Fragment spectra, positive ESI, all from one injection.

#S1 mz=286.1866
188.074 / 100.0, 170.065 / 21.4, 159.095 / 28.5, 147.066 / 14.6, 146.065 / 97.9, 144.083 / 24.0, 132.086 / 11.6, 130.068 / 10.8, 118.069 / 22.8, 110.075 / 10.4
Tentative formulas, best first: C15H28NO2S+ (49% of fragment height). RT 80 s.

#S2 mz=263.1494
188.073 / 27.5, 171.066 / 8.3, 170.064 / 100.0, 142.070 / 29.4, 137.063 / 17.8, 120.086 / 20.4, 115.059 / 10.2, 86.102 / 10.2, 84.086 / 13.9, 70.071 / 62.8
Not annotated. RT 151 s.

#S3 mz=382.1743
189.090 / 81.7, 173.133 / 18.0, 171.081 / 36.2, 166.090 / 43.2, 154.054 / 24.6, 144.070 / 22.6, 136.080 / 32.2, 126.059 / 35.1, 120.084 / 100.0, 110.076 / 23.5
No confident match or formula. RT 161 s.

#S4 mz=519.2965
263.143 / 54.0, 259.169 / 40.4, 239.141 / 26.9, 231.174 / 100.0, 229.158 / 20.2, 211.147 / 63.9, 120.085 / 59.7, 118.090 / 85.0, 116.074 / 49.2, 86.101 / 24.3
Unknown. RT 221 s.

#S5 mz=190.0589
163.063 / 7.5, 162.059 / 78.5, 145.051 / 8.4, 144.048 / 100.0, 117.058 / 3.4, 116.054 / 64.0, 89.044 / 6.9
Likely aluminium adduct ion: AlC10H11O2+. Estimated probability 0.58. RT 222 s.

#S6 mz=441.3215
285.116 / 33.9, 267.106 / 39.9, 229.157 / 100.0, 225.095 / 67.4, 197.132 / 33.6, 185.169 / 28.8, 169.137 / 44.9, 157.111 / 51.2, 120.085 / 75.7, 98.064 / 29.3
Best ion formula, uncertain: C25H45O6+. The call may need more than this one scan. Some main peaks are unassigned, so the spectrum may be mixed. RT 223 s.

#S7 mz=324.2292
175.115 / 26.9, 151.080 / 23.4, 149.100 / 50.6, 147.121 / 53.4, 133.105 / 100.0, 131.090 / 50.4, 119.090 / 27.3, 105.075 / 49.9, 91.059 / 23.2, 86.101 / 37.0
Unassigned. RT 235 s.

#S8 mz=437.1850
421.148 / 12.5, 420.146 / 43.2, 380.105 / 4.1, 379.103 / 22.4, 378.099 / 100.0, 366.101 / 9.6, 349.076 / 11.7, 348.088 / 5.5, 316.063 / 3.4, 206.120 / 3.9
Tentative formulas, best first: C23H25N4O5+ (65% of fragment height). RT 240 s.

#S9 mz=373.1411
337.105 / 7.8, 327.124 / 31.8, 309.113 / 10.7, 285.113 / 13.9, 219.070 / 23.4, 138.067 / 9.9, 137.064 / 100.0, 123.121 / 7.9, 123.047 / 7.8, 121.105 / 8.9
Likely calcium adduct ion: CaC12H29O10+. Estimated probability 0.51. RT 243 s.

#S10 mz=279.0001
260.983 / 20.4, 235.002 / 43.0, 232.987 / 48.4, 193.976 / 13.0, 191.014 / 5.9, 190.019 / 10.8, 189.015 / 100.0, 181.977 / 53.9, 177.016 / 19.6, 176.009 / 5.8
Reads as metal adduct ion. Estimated probability 0.65. RT 248 s.

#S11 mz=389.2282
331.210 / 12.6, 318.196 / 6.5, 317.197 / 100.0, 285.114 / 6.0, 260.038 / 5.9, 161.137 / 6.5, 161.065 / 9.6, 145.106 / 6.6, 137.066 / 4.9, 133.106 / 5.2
Tentative formulas, best first: C22H33N2O2S+ (63% of fragment height). RT 255 s.

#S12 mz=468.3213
466.292 / 6.5, 422.303 / 8.0, 277.222 / 4.2, 244.168 / 4.7 C11H22N3O3+, 157.137 / 4.3, 157.082 / 8.5, 156.081 / 100.0 C11H10N+, 111.078 / 4.6, 110.076 / 52.1, 109.105 / 4.3
Tentatively CCC=CCC=CCC=CCC=CCC=CCCCCCC(=O)NC(Cc1ncc[nH]1)C(=O)O or a related isomer (C28H41N3O3, [M+H]+). A better scan would help confirm this. Estimated probability 0.55. RT 256 s.
Structure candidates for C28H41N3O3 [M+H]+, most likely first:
- CCC=CCC=CCC=CCC=CCC=CCCCCCC(=O)NC(Cc1ncc[nH]1)C(=O)O, p=0.18
- other, p=0.82

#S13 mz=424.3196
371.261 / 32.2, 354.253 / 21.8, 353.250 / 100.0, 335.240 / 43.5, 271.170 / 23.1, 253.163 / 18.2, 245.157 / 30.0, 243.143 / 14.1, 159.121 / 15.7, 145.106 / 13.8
Tentative formulas, best first: C28H42NO2+ (62% of fragment height). RT 307 s.

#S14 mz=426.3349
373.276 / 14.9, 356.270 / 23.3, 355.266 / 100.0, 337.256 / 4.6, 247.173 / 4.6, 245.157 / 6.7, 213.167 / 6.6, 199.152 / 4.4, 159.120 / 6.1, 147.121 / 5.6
Tentative formulas, best first: C28H44NO2+ (54% of fragment height). RT 324 s.

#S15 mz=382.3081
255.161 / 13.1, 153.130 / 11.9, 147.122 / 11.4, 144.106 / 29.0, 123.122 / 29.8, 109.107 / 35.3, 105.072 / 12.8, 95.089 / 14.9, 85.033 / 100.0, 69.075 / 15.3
Not annotated. RT 345 s.

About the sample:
Instrument: impact
Study design: Fecal metabolomics of mice infected with Trypanosoma cruzi (Chagas disease model) compared with uninfected mice. Feces were collected repeatedly from before infection up to 90 days post-infection.
Method: LC-MS C18 positive ESI, maXis Impact
Run type: pooled QC
Tags: Chagas, fecal, Trypanosoma cruzi
